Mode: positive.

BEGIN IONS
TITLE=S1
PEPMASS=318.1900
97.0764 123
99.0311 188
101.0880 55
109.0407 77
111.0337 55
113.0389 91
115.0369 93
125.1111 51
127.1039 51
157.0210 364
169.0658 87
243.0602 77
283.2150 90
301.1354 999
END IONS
The ion is C15H28NO6+. A better scan would help confirm this. Some main peaks are unassigned, so the spectrum may be mixed. Observed at 14.1 min.

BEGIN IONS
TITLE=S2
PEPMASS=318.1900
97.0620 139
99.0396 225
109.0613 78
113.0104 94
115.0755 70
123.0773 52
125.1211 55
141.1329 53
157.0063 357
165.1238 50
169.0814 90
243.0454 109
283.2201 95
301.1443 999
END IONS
The ion is C15H28NO6+. A better scan would help confirm this. Some main peaks are unassigned, so the spectrum may be mixed. Observed at 14.4 min.

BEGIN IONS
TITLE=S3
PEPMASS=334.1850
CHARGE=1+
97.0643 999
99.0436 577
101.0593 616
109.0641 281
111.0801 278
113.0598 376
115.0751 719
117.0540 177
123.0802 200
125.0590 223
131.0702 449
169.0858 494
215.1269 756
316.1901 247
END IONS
Best ion formula, uncertain: C15H28NO7+. This spectrum alone may not be enough to confirm it. (p = 0.80). Observed at 15.1 min.
Fragment ions: m/z 97.0643 C6H9O+ | m/z 99.0436 C5H7O2+ | m/z 101.0593 C5H9O2+ | m/z 109.0641 C7H9O+ | m/z 111.0801 C7H11O+ | m/z 113.0598 C6H9O2+ | m/z 115.0751 C6H11O2+ | m/z 117.0540 C5H9O3+ | m/z 123.0802 C8H11O+ | m/z 125.0590 C7H9O2+ | m/z 131.0702 C6H11O3+ | m/z 169.0858 C9H13O3+ | m/z 215.1269 C11H19O4+

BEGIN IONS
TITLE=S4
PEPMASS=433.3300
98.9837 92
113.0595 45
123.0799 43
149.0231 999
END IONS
Likely formula C27H44O4 ([M+H]+, ion C27H45O4+). Likely class: Benzene and substituted derivatives. A better scan would help confirm this. (p = 0.74). Observed at 14.6 min.
Fragment ions: m/z 113.0595 C6H9O2+ | m/z 123.0799 C8H11O+ | m/z 149.0231 C8H5O3+

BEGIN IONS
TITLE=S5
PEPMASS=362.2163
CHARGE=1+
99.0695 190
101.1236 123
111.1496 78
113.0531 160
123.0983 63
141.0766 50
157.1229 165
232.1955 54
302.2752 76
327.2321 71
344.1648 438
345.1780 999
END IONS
The ion is C17H32NO7+. A better scan would help confirm this. Observed at 14.2 min.

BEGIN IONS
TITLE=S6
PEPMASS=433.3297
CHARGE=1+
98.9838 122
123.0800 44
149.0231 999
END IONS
Likely formula C27H44O4 ([M+H]+, ion C27H45O4+). A better scan would help confirm this. (p = 0.74). Observed at 14.3 min.
Fragment ions: m/z 123.0800 C8H11O+ | m/z 149.0231 C8H5O3+

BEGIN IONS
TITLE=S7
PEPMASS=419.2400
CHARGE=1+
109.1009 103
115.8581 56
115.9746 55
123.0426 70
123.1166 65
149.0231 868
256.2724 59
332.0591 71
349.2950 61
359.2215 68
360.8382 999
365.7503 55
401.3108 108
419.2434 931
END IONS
Small ions: 123.1166 C9H15+, 109.1009 C8H13+. Observed at 14.3 min.

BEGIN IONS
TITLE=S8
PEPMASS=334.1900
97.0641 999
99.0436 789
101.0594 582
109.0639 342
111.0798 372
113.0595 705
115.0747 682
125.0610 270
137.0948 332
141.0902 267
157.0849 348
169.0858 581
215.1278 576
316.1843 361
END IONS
Small ions: 113.0595 C6H9O2+, 101.0594 C5H9O2+. Observed at 14.6 min.

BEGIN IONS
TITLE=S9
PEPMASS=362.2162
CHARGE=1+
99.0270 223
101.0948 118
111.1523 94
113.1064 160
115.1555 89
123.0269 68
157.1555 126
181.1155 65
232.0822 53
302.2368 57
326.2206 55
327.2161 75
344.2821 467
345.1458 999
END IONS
The ion is C17H32NO7+. A better scan would help confirm this. Observed at 14.9 min.

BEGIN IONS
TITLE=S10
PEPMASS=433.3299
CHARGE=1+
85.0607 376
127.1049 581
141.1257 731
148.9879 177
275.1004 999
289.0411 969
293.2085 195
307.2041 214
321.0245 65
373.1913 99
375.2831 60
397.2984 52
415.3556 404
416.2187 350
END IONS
Best ion formula, uncertain: C27H45O4+. A better scan would help confirm this. Some main peaks are unassigned, so the spectrum may be mixed. Observed at 15.0 min.

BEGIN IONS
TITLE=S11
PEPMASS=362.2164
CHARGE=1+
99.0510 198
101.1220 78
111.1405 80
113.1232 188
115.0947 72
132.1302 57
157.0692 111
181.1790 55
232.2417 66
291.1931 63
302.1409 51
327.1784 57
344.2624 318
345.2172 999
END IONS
The ion is C17H32NO7+. A better scan would help confirm this. Observed at 14.4 min.

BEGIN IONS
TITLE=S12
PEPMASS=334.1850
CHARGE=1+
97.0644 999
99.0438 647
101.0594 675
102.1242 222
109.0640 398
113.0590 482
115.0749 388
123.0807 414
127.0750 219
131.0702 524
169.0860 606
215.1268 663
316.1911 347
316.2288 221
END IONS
Best ion formula, uncertain: C15H28NO7+. This spectrum alone may not be enough to confirm it. (p = 0.82). Observed at 14.8 min.
Fragment ions: m/z 97.0644 C6H9O+ | m/z 99.0438 C5H7O2+ | m/z 101.0594 C5H9O2+ | m/z 109.0640 C7H9O+ | m/z 113.0590 C6H9O2+ | m/z 115.0749 C6H11O2+ | m/z 123.0807 C8H11O+ | m/z 127.0750 C7H11O2+ | m/z 131.0702 C6H11O3+ | m/z 169.0860 C9H13O3+ | m/z 215.1268 C11H19O4+

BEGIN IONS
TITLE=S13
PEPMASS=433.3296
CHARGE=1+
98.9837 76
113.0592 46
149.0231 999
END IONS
Likely formula C27H44O4 ([M+H]+, ion C27H45O4+). A better scan would help confirm this. (p = 0.74). Observed at 14.8 min.
Fragment ions: m/z 113.0592 C6H9O2+ | m/z 149.0231 C8H5O3+

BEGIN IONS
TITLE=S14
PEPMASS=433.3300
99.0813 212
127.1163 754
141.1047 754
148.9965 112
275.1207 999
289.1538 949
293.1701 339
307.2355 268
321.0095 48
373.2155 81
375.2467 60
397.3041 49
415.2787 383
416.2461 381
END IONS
Best ion formula, uncertain: C27H45O4+. A better scan would help confirm this. Some main peaks are unassigned, so the spectrum may be mixed. Observed at 14.6 min.

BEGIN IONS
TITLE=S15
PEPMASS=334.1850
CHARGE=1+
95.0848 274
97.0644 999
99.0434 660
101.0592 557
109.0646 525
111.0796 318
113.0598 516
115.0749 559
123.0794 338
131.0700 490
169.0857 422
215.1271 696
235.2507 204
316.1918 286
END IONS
Best ion formula, uncertain: C15H28NO7+. This spectrum alone may not be enough to confirm it. (p = 0.81). Observed at 14.3 min.
Fragment ions: m/z 95.0848 C7H11+ | m/z 97.0644 C6H9O+ | m/z 99.0434 C5H7O2+ | m/z 101.0592 C5H9O2+ | m/z 109.0646 C7H9O+ | m/z 111.0796 C7H11O+ | m/z 113.0598 C6H9O2+ | m/z 115.0749 C6H11O2+ | m/z 123.0794 C8H11O+ | m/z 131.0700 C6H11O3+ | m/z 169.0857 C9H13O3+ | m/z 215.1271 C11H19O4+

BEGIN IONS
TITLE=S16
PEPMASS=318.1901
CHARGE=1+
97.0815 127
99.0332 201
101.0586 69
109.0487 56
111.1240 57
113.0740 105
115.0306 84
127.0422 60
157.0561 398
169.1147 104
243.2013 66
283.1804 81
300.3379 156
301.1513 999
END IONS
The ion is C15H28NO6+. A better scan would help confirm this. Observed at 14.9 min.

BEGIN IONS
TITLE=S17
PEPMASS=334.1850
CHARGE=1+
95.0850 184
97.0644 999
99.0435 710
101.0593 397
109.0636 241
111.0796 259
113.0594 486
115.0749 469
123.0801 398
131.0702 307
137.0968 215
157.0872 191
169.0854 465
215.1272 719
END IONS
Best ion formula, uncertain: C15H28NO7+. This spectrum alone may not be enough to confirm it. (p = 0.80). Observed at 14.2 min.
Fragment ions: m/z 95.0850 C7H11+ | m/z 97.0644 C6H9O+ | m/z 99.0435 C5H7O2+ | m/z 101.0593 C5H9O2+ | m/z 109.0636 C7H9O+ | m/z 111.0796 C7H11O+ | m/z 113.0594 C6H9O2+ | m/z 115.0749 C6H11O2+ | m/z 123.0801 C8H11O+ | m/z 131.0702 C6H11O3+ | m/z 157.0872 C11H11N+• | m/z 169.0854 C9H13O3+ | m/z 215.1272 C11H19O4+

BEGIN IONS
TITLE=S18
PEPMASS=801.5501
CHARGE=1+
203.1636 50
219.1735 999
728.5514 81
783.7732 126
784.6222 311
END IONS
Best ion formula, uncertain: C48H73N4O6+. (p = 0.61). Observed at 14.5 min.
Fragment ions: m/z 203.1636 C11H23O3+ | m/z 219.1735 C15H23O+
Candidates for C48H69N3O6 [M+NH4]+, with the chance of each: Irganox 3114, CC(C)(C)c1cc(Cn2c(=O)n(Cc3cc(C(C)(C)C)c(O)c(C(C)(C)C)c3)c(=O)n(Cc3cc(C(C)(C)C)c(O)c(C(C)(C)C)c3)c2=O)cc(C(C)(C)C)c1O: 0.22 | not listed: 0.78

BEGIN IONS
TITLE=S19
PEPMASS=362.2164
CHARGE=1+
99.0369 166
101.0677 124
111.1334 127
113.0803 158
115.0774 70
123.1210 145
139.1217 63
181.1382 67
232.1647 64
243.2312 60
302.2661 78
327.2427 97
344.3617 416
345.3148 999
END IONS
The ion is C17H32NO7+. A better scan would help confirm this. Observed at 14.7 min.

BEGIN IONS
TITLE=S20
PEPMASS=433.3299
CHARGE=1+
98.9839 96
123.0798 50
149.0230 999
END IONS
Best ion formula, uncertain: C27H45O4+. (p = 0.87). Observed at 15.0 min.
Fragment ions: m/z 123.0798 C8H11O+ | m/z 149.0230 C8H5O3+

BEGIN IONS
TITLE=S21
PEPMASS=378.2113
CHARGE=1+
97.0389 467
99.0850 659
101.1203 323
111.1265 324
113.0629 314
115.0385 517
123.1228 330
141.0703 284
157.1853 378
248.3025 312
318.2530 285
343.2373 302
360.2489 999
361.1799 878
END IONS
Small ions: 115.0385 C5H7O3+, 97.0389 C4H5N2O+. Observed at 14.7 min.

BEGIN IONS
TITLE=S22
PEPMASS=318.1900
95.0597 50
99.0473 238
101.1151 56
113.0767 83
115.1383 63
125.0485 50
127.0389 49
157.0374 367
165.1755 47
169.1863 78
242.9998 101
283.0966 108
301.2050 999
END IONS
The ion is C15H28NO6+. A better scan would help confirm this. Some main peaks are unassigned, so the spectrum may be mixed. Observed at 14.2 min.

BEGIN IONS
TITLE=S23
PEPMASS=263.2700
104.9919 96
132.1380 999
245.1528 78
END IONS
Best ion formula, uncertain: C14H35N2O2+. (p = 0.74). Observed at 14.4 min.
Fragment ions: m/z 132.1380 C7H18NO+

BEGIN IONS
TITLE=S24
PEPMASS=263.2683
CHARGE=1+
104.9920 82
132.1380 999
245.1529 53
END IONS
Best ion formula, uncertain: C14H35N2O2+. (p = 0.74). Observed at 14.8 min.
Fragment ions: m/z 132.1380 C7H18NO+

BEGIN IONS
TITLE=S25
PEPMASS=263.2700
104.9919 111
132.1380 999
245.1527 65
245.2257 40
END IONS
Best ion formula, uncertain: C14H35N2O2+. (p = 0.74). Observed at 14.3 min.
Fragment ions: m/z 132.1380 C7H18NO+

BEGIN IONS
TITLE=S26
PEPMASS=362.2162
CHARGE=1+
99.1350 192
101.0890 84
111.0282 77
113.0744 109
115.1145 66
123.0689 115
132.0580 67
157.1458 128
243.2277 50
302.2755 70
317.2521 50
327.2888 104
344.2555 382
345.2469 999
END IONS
The ion is C17H32NO7+. A better scan would help confirm this. Observed at 14.1 min.

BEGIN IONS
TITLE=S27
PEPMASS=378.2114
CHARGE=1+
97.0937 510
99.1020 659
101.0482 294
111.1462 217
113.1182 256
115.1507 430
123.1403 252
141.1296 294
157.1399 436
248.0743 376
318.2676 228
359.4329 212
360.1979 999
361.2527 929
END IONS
Unknown. Observed at 14.6 min.

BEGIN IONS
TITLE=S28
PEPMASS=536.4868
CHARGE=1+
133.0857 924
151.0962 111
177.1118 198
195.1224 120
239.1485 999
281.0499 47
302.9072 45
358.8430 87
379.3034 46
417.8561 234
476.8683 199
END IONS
Small ions: 151.0962 C6H15O4+, 133.0857 C6H13O3+. Observed at 14.3 min.

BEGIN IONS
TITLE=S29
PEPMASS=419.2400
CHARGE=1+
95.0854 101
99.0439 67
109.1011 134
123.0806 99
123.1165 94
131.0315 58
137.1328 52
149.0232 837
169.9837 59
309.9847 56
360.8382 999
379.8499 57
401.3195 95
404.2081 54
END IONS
Best ion formula, uncertain: C22H36NaO6+. A better scan would help confirm this. (p = 0.67). Observed at 14.0 min.
Fragment ions: m/z 95.0854 C7H11+ | m/z 99.0439 C5H7O2+ | m/z 109.1011 C8H13+ | m/z 123.0806 C8H11O+ | m/z 123.1165 C9H15+ | m/z 131.0315 C3H8NaO4+ | m/z 137.1328 C10H17+ | m/z 149.0232 C8H5O3+

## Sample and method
MS platform: LTQ Velos ETD
Study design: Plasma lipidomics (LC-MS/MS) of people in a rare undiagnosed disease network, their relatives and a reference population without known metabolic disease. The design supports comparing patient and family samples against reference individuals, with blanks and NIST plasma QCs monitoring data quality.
Method: LC-MS/MS lipidomics positive mode
Run type: pooled QC
Study: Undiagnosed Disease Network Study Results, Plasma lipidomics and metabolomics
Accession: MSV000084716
